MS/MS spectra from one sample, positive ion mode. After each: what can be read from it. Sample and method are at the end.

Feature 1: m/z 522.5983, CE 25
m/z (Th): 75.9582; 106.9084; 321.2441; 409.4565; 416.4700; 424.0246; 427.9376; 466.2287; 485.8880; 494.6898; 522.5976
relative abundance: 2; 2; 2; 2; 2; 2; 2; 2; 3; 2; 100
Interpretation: Tentative composition C36H76N+. A better scan would help confirm this. Elutes at 15.0 min.

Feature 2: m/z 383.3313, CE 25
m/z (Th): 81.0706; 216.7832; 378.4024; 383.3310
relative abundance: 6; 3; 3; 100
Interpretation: Tentative composition C27H43O+. Elutes at 15.0 min.
Structure candidates for C27H42O [M+H]+, most likely first: 3,5-cholestadien-7-one, CC(C)CCCC(C)C1CCC2C3C(=O)C=C4C=CCCC4(C)C3CCC12C: 0.30 | other: 0.70
Peak assignments: m/z 81.0706 C6H9+ | m/z 383.3310 precursor

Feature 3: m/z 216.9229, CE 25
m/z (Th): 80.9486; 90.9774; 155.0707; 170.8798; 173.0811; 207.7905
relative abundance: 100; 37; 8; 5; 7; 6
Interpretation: Reads as salt cluster ion (C2O2ClF3Na3+). Elutes at 15.0 min.

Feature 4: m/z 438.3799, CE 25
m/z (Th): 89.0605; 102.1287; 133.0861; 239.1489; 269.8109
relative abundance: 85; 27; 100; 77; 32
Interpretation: Tentative composition C23H52NO6+. Class: Organooxygen compounds. A better scan would help confirm this. Elutes at 15.0 min.

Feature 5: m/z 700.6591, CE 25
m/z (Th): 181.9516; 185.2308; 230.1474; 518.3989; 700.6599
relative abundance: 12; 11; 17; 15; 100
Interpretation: Tentative composition C44H87NNaO3+. This ion alone may not settle the call. Elutes at 15.0 min.

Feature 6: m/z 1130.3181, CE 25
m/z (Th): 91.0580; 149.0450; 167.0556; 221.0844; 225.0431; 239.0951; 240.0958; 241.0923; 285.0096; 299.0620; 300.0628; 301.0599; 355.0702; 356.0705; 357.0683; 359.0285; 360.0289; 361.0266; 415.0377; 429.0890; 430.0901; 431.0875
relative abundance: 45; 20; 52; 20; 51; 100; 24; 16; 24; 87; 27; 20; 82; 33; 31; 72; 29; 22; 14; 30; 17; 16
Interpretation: Likely siloxane background ion. Elutes at 15.0 min.

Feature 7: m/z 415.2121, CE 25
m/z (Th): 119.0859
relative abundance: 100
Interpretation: Tentative composition C24H31O6+. Elutes at 15.0 min.
Structure candidates, most likely first: Schizandrin, COc1cc2c(c(OC)c1OC)-c1c(cc(OC)c(OC)c1OC)CC(C)(O)C(C)C2 as [M+H-H2O]+: 0.30 | Dimethyldibenzylidene sorbitol, Cc1ccc(C2OC3COC(c4ccc(C)c(C)c4)OC3C(C(O)CO)O2)cc1C as [M+H]+: 0.07 | CCc1ccc(C2OC3COC(c4ccc(CC)cc4)OC3C(C(O)CO)O2)cc1 as [M+H]+: 0.03 | other: 0.60
Peak assignments: m/z 119.0859 C9H11+

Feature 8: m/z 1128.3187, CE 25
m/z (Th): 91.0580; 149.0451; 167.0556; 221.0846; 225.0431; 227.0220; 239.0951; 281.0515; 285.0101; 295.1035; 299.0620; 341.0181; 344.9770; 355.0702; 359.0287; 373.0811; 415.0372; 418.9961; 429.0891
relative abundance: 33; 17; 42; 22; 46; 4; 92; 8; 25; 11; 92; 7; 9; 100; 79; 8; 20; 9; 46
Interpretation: Likely siloxane background ion. Elutes at 15.0 min.

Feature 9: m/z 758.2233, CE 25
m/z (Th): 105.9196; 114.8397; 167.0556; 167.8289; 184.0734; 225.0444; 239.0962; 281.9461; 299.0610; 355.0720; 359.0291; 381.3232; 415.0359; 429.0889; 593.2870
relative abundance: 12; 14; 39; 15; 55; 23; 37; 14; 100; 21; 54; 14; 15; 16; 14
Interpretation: Likely siloxane background ion. Elutes at 15.0 min.

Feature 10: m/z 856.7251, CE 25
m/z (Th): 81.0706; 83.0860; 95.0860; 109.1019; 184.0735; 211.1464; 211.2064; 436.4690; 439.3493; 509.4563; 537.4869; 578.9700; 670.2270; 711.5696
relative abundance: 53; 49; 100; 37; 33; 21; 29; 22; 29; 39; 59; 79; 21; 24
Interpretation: Small ions: 109.1019 C8H13+, 95.0860 C7H11+, 83.0860 C6H11+, 81.0706 C6H9+. Elutes at 15.0 min.

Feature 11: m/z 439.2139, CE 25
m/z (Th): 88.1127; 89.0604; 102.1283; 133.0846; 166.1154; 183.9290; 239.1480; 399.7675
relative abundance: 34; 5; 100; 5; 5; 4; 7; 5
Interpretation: Small ions: 102.1283 C6H16N+, 88.1127 C5H14N+. Elutes at 15.1 min.

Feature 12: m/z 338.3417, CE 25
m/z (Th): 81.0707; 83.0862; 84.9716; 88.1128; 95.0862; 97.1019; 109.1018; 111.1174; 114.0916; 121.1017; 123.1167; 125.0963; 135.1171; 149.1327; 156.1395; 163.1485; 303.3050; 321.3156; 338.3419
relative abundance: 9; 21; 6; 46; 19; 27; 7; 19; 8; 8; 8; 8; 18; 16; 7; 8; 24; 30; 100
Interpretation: Likely formula C22H43NO ([M+H]+, ion C22H44NO+). Class: Fatty Acyls. Elutes at 15.1 min.
Peak assignments: m/z 81.0707 C6H9+ | m/z 83.0862 C6H11+ | m/z 88.1128 C5H14N+ | m/z 95.0862 C7H11+ | m/z 97.1019 C7H13+ | m/z 109.1018 C8H13+ | m/z 111.1174 C8H15+ | m/z 114.0916 C6H12NO+ | m/z 121.1017 C9H13+ | m/z 123.1167 C9H15+ | m/z 125.0963 C8H13O+ | m/z 135.1171 C10H15+ | m/z 149.1327 C11H17+ | m/z 156.1395 C9H18NO+ | m/z 163.1485 C12H19+ | m/z 338.3419 precursor

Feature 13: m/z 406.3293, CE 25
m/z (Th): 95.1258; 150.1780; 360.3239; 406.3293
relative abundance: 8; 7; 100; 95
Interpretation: Tentative composition C23H45NNaO3+. Elutes at 15.1 min.

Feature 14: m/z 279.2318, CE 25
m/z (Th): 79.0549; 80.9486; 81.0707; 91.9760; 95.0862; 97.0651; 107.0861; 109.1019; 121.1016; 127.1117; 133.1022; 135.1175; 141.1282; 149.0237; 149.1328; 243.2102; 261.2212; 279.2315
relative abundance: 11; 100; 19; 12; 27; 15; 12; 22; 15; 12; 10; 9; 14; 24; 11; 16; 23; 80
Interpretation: Mass differences fit H2O to 261.2212. Small ions: 149.1328 C11H17+, 141.1282 C9H17O+, 135.1175 C10H15+, 133.1022 C10H13+, 121.1016 C9H13+, 109.1019 C8H13+, 107.0861 C8H11+, 97.0651 C6H9O+, 95.0862 C7H11+, 81.0707 C6H9+, 79.0549 C6H7+. Elutes at 15.1 min.

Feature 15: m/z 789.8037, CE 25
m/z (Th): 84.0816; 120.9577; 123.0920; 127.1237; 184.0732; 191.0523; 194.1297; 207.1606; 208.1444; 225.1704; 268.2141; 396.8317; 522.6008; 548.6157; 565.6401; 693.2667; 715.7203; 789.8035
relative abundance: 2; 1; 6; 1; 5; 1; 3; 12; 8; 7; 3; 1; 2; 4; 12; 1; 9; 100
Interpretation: Small ions: 127.1237 C7H15N2+, 123.0920 C7H11N2+, 84.0816 C5H10N+. Elutes at 15.1 min.

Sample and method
Instrument: Thermo Q Exactive Orbitrap
Sample metadata: method: positive ion mode; run type: pooled QC; material: Renal cancer cells (RCC4); sample source: Renal cancer cells (RCC4) Factor Value[Ion; chromatography: Reversed phase; ACQUITY UPLC CSH C18 (150 x 2.1mm,1.7um)
Study: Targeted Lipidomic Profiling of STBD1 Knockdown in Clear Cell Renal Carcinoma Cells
